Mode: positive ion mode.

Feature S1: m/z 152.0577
65.041: 8%
66.048: 6%
76.024: 4%
77.040: 4%
81.034: 11%
85.041: 4%
86.006: 4%
94.043: 67%
95.046: 7%
95.064: 4%
98.071: 5%
103.051: 6%
107.037: 8% C4H3N4+ (CH3NO lost)
107.074: 4%
110.035: 35% C4H4N3O+ (CH2N2 lost)
113.017: 17%
120.045: 6%
135.031: 100% C5H3N4O+ (NH3 lost)
136.034: 6%
144.060: 24%
146.055: 4%
152.058: 18% precursor
Result: Composition C5H6N5O+; not identified further. Class: Imidazopyrimidines. A better scan would help confirm this. Elutes at 0.4 min.

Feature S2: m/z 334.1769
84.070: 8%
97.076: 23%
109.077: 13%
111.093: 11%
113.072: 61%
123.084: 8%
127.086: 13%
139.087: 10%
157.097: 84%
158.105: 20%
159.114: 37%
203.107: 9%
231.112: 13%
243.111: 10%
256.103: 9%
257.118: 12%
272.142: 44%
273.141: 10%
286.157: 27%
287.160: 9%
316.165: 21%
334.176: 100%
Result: Low-mass fragments fit 113.072 C5H9N2O+, 111.093 C6H11N2+, 109.077 C6H9N2+, 97.076 C5H9N2+. Candidate ion formulas, none certain: C17H24N3O4+ (83% of fragment height). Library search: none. Elutes at 2.2 min.

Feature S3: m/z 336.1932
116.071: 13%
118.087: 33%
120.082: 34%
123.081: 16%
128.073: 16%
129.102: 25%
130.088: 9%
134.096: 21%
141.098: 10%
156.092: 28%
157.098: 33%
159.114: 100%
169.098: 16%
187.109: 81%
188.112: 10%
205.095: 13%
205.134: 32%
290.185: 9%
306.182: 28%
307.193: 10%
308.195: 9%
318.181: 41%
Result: Low-mass fragments fit 128.073 C6H10NO2+, 120.082 C8H10N+, 118.087 C5H12NO2+, 116.071 C5H10NO2+. Possible markers: 120.082 (phenylalanine immonium). Candidate ion formulas, none certain: C17H26N3O4+ (79% of fragment height). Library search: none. Elutes at 3.2 min.

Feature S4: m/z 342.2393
86.098: 100% C5H12N+
87.101: 6%
93.073: 5%
109.065: 5% C7H9O+
116.071: 68% C5H10NO2+
117.073: 7%
120.081: 13% C8H10N+
123.046: 5%
123.081: 7%
136.075: 6% C8H10NO+
137.096: 5%
150.058: 5%
164.077: 7%
166.087: 8% C9H12NO2+
171.115: 4%
199.182: 45% C11H23N2O+
209.079: 7%
227.179: 4%
229.157: 10%
268.113: 4%
340.189: 5%
Result: [M+H]+ of C17H31N3O4; a weak lead is Ile-Ile-Pro, CCC(C)C(N)C(=O)NC(C(=O)N1CCCC1C(=O)O)C(C)CC or something close to it. Elutes at 3.3 min.
Ranked candidates for C17H31N3O4 [M+H]+: Ile-Ile-Pro, CCC(C)C(N)C(=O)NC(C(=O)N1CCCC1C(=O)O)C(C)CC, p=24%; Ile-Leu-Pro, CCC(C)C(N)C(=O)NC(CC(C)C)C(=O)N1CCCC1C(=O)O, p=8%; Leu-Ile-Pro, CCC(C)C(NC(=O)C(N)CC(C)C)C(=O)N1CCCC1C(=O)O, p=5%; Leu-Leu-Pro, CC(C)CC(N)C(=O)NC(CC(C)C)C(=O)N1CCCC1C(=O)O, p=5%; other, p=58%

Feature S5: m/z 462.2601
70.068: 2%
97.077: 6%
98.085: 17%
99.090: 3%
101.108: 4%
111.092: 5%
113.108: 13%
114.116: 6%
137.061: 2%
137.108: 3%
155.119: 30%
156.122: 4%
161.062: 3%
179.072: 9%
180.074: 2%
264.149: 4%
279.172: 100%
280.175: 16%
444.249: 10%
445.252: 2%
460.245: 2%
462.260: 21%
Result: Precursor loses H2O to 444.249. Low-mass fragments fit 113.108 C6H13N2+, 111.092 C6H11N2+, 97.077 C5H9N2+. Candidate ion formulas, none certain: C24H36N3O6+ (85% of fragment height). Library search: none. Elutes at 3.3 min.

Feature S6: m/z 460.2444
84.082: 8% C5H10N+
97.078: 17% C5H9N2+
98.084: 23%
113.107: 23% C6H13N2+
114.114: 15%
136.075: 16% C8H10NO+
151.075: 7% C9H11O2+
155.119: 27% C8H15N2O+
163.038: 8%
171.111: 7%
189.103: 8% C11H13N2O+
206.120: 16% C12H16NO2+
279.136: 61% C14H19N2O4+
279.172: 9% C15H23N2O3+
280.138: 27%
293.150: 11% C15H21N2O4+
295.166: 100% C15H23N2O4+
296.171: 12%
442.237: 57% C24H32N3O5+ (H2O lost)
443.236: 18%
458.269: 10%
460.244: 72% precursor
Result: Ion formula probably C24H34N3O6+. Elutes at 3.5 min.

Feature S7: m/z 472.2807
72.083: 7%
84.084: 6%
86.100: 6%
107.051: 17% C7H7O+
123.044: 5%
137.061: 16% C8H9O2+
149.063: 7%
179.072: 6% C10H11O3+
204.102: 5% C12H14NO2+
206.118: 100% C12H16NO2+
207.121: 14%
223.088: 9% C14H11N2O+
236.129: 6% C13H18NO3+
250.146: 21% C14H20NO3+
267.166: 5%
279.176: 4% C20H23O+
283.115: 6%
307.209: 4% C22H27O+
324.232: 6%
455.253: 41% C26H35N2O5+ (NH3 lost)
456.258: 10%
472.280: 49% precursor
Result: Ion C26H38N3O5+, likely [M+H]+ of C26H37N3O5; structure open. Class: Phenols. Elutes at 3.8 min.
Ranked candidates for C26H37N3O5 [M+H]+: COc1cc(CCC(=O)NCCCCNCCCNC(=O)CCc2ccc(O)cc2)ccc1O (in silico), p=18%; other, p=82%

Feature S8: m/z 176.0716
103.055: 13% C8H7+ (C2H3NO2 lost)
117.058: 2%
128.051: 3%
130.066: 100% C9H8N+ (CH2O2 lost)
131.069: 11%
Result: [M+H]+ of C10H9NO2; best candidate, uncertain: Indole-3-acetic acid, O=C(O)Cc1c[nH]c2ccccc12. A better scan would help confirm this. Elutes at 3.8 min.
Ranked candidates for C10H9NO2 [M+H]+: Indole-3-acetic acid, O=C(O)Cc1c[nH]c2ccccc12, p=53%; other, p=47%

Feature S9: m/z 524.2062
97.078: 2%
98.086: 4%
101.108: 2%
113.107: 4% C6H13N2+
155.120: 6% C8H15N2O+
157.136: 3%
195.067: 2%
260.177: 4% C15H22N3O+
267.124: 5% C14H19O5+
276.170: 2%
279.124: 3%
279.172: 11% C15H23N2O3+
280.178: 2%
295.166: 23% C15H23N2O4+
296.170: 3%
304.206: 2%
444.250: 100% C24H34N3O5+ (SO3 lost)
445.254: 28%
446.254: 4%
524.205: 10% precursor
Result: [M+H]+ of C24H33N3O8S; a weak lead is COc1cccc(OS(=O)(=O)O)c1OCC(O)CN1CCN(CC(=O)Nc2c(C)cccc2C)CC1 or something close to it. Elutes at 3.9 min.
Ranked candidates for C24H33N3O8S [M+H]+: COc1cccc(OS(=O)(=O)O)c1OCC(O)CN1CCN(CC(=O)Nc2c(C)cccc2C)CC1, p=8%; COc1cc(OS(=O)(=O)O)ccc1OCC(O)CN1CCN(CC(=O)Nc2c(C)cccc2C)CC1, p=7%; COc1ccc(OS(=O)(=O)O)cc1OCC(O)CN1CCN(CC(=O)Nc2c(C)cccc2C)CC1, p=5%; COc1ccc(O)c(OCC(CN2CCN(CC(=O)Nc3c(C)cccc3C)CC2)OS(=O)(=O)O)c1 (in silico), p=3%; other, p=77%

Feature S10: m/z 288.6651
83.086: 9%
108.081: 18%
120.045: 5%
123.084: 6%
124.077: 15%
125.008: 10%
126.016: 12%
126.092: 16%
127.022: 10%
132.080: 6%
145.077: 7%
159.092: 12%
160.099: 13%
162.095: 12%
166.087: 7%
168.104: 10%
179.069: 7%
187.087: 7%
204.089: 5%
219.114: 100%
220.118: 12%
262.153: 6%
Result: Low-mass fragments fit 83.086 C6H11+. No formula scored well. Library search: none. Elutes at 3.9 min.

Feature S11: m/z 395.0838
88.040: 3%
123.027: 3%
125.016: 3%
140.027: 100% C7H7ClN+
141.031: 7%
142.024: 30%
152.027: 8% C8H7ClN+
154.025: 2%
182.037: 2%
228.042: 10% C10H11ClNO3+
230.042: 2%
262.046: 16% C14H13ClNS+
264.047: 5%
285.064: 18% C12H14ClN2O4+
286.068: 3%
287.062: 4%
395.083: 4% precursor
Result: Ion C18H20ClN2O4S+, likely [M+H]+ of C18H19ClN2O4S; structure open. Elutes at 3.9 min.
Ranked candidates for C18H19ClN2O4S [M+H]+: O=C(O)C(CO)NC(=O)C(c1ccccc1Cl)N1CCc2sccc2C1 (in silico), p=20%; other, p=80%

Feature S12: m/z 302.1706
83.087: 19% C6H11+
95.050: 12% C6H7O+
97.065: 9% C6H9O+
109.076: 24% C6H9N2+
110.072: 30% C5H8N3+
120.082: 10% C8H10N+
123.082: 11%
124.080: 15%
125.007: 18%
126.092: 32% C7H12NO+
127.022: 32%
134.096: 9% C9H12N+
138.095: 13%
140.083: 16% C6H10N3O+
147.091: 43% C9H11N2+
163.089: 14%
170.064: 17%
180.103: 100% C10H14NO2+
190.097: 12% C10H12N3O+
205.099: 19% C11H13N2O2+ (C2H11NO3 lost)
222.124: 14% C11H16N3O2+ (C2H8O3 lost)
246.125: 22%
Result: Ion formula probably C13H24N3O5+. This spectrum alone may not be enough to confirm it. Elutes at 4.0 min.

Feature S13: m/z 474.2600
97.076: 7% C5H9N2+
98.085: 17%
99.092: 4% C5H11N2+
111.093: 10% C6H11N2+
113.108: 19% C6H13N2+
114.092: 4% C6H12NO+
134.097: 4% C9H12N+
139.125: 5%
155.119: 23% C8H15N2O+
157.136: 8%
165.056: 4% C9H9O3+
169.050: 9% C8H9O4+
191.119: 9% C11H15N2O+
260.176: 25% C15H22N3O+
261.182: 4% C12H25N2O4+
286.192: 3% C17H24N3O+
288.207: 6% C17H26N3O+
304.204: 6% C17H26N3O2+
310.154: 4% C18H20N3O2+
325.176: 33% C16H25N2O5+
326.180: 5%
474.260: 100% precursor
Result: Ion C25H36N3O6+, likely [M+H]+ of C25H35N3O6; structure open. Elutes at 4.1 min.

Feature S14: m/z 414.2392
98.085: 25%
111.094: 9%
113.108: 16% C6H13N2+
114.115: 14%
123.044: 8%
129.104: 4% C6H13N2O+
155.118: 19% C8H15N2O+
163.040: 5% C9H7O3+
165.057: 8% C9H9O3+
179.107: 4% C11H15O2+
187.107: 5% C8H15N2O3+
195.098: 4%
209.081: 13%
250.132: 8%
253.107: 7%
255.124: 5%
265.156: 89% C14H21N2O3+
266.158: 14%
267.125: 8%
267.157: 7%
283.116: 4%
414.240: 100% precursor
Result: [M+H]+ of C23H31N3O4; probably Cc1cccc(C)c1NC(=O)CN1CCN(CC(O)COc2ccccc2O)CC1 or a near isomer. Class: Phenol ethers. Elutes at 4.1 min.
Ranked candidates for C23H31N3O4 [M+H]+: Cc1cccc(C)c1NC(=O)CN1CCN(CC(O)COc2ccccc2O)CC1, p=30%; Cc1cccc(C)c1NC(=O)CN1CCN(CC(O)COc2ccc(O)cc2)CC1 (in silico), p=11%; other, p=59%

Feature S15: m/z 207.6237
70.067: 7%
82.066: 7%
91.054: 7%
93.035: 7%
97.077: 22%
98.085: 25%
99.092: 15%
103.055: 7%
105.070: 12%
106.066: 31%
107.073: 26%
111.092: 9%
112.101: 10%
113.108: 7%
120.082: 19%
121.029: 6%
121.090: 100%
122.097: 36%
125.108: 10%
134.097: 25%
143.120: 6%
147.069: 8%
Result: No formula scored well. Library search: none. Elutes at 4.2 min.

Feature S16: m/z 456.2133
97.077: 36% C5H9N2+
98.082: 5%
111.093: 7% C6H11N2+
113.072: 21% C5H9N2O+
138.032: 9%
139.038: 5%
139.088: 5% C7H11N2O+
148.078: 4%
151.077: 11% C9H11O2+
179.071: 11% C10H11O3+
231.115: 8% C13H15N2O2+
272.140: 40% C15H18N3O2+
273.143: 9%
274.156: 12% C15H20N3O2+
279.135: 100% C14H19N2O4+
280.141: 50%
281.149: 17% C14H21N2O4+
298.155: 8% C17H20N3O2+
307.129: 11% C15H19N2O5+
316.166: 26% C17H22N3O3+
317.168: 5%
456.214: 60% precursor
Result: Ion formula probably C24H30N3O6+. Elutes at 4.3 min.

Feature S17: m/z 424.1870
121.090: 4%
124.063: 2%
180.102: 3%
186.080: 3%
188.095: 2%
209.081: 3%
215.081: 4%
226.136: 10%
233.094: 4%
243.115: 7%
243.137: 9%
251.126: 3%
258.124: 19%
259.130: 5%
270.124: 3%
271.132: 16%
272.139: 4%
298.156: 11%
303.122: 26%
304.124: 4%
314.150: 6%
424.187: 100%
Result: Candidate ion formulas, none certain: C23H26N3O5+ (100% of fragment height). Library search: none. Elutes at 4.3 min.

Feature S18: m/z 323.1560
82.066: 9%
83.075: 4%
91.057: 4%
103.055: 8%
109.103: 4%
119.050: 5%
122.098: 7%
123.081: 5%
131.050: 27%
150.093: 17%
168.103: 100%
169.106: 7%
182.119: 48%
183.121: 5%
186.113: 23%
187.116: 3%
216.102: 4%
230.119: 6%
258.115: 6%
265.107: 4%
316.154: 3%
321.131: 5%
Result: Low-mass fragments fit 122.098 C8H12N+, 103.055 C8H7+, 82.066 C5H8N+. No formula scored well. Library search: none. Elutes at 4.3 min.

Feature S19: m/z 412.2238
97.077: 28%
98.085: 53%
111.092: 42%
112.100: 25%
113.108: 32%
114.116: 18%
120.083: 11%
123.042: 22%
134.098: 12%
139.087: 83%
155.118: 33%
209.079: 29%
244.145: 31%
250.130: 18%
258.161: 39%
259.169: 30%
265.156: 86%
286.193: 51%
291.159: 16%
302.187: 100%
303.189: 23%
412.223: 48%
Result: Low-mass fragments fit 134.098 C9H12N+, 113.108 C6H13N2+, 111.092 C6H11N2+, 97.077 C5H9N2+. Candidate ion formulas, none certain: C23H30N3O4+ (100% of fragment height). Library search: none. Elutes at 4.4 min.

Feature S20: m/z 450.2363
97.065: 5% C6H9O+
123.080: 5%
147.117: 6% C11H15+
155.087: 4% C12H11+
159.053: 4% C7H8N2NaO+
167.070: 5% C9H11O3+
173.131: 5%
180.105: 7%
193.085: 6%
207.095: 6%
213.101: 5% C11H14N2NaO+
223.092: 11%
227.121: 5%
267.119: 9% C21H15+
269.084: 6% C16H13O4+
279.119: 4% C22H15+
323.147: 5%
355.263: 6%
393.153: 5%
447.309: 6%
448.345: 36%
450.236: 100% precursor
Result: Composition C24H33N3NaO4+; not identified further. Another ion of the same compound would help confirm this. Elutes at 4.5 min.

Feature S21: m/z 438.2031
155.079: 3%
163.073: 3%
169.058: 4%
180.081: 9%
188.096: 4%
192.081: 17%
206.084: 6%
207.093: 90%
208.097: 13%
209.082: 5%
226.134: 4%
235.099: 9%
237.113: 5%
243.136: 9% C14H18F3+
253.104: 4%
258.124: 15%
259.125: 5%
271.132: 9%
298.155: 12%
303.122: 13%
314.148: 6%
438.204: 100% precursor
Result: [M+H]+ of C22H26F3N3O3; best candidate, uncertain: CC(Cc1cc2c(c(C(N)=O)c1)NCC2)NCCOc1ccccc1OCC(F)(F)F. A better scan would help confirm this. Elutes at 4.5 min.
Ranked candidates for C22H26F3N3O3 [M+H]+: CC(Cc1cc2c(c(C(N)=O)c1)NCC2)NCCOc1ccccc1OCC(F)(F)F, p=58%; other, p=42%

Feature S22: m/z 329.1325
106.066: 5% C7H8N+
109.012: 25% C6H5S+
117.059: 6%
118.065: 10% C8H8N+
119.050: 8% C8H7O+
119.074: 15%
120.082: 26% C8H10N+
136.023: 4% C7H6NS+
147.092: 5% C9H11N2+
150.038: 78% C8H8NS+
151.042: 8%
152.035: 4%
161.061: 7% C10H9O2+
162.116: 8%
213.060: 4%
268.081: 4%
272.075: 7% C15H14NO2S+ (C3H7N lost)
286.090: 100% C16H16NO2S+ (C2H5N lost)
287.094: 14%
288.089: 4%
327.117: 6%
329.132: 94% precursor
Result: Likely 3-methyl-4-(2-piperazin-1-ylphenyl)sulfanylbenzoic acid, Cc1cc(C(=O)O)ccc1Sc1ccccc1N1CCNCC1 (C18H20N2O2S, [M+H]+). Class: Diazinanes. Elutes at 4.6 min.
Ranked candidates for C18H20N2O2S [M+H]+: 3-methyl-4-(2-piperazin-1-ylphenyl)sulfanylbenzoic acid, Cc1cc(C(=O)O)ccc1Sc1ccccc1N1CCNCC1, p=73%; other, p=27%

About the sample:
Species named by the depositors: Homo sapiens
Instrument: maXis
Study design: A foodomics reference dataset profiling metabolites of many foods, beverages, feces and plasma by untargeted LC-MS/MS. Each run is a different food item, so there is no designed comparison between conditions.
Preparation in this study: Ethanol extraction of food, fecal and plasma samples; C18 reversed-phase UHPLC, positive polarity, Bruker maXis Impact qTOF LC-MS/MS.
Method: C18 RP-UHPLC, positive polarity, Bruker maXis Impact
Extract: ethanol
Data set: CIAO C18-LC-MS/MS Positive Polarity
Accession: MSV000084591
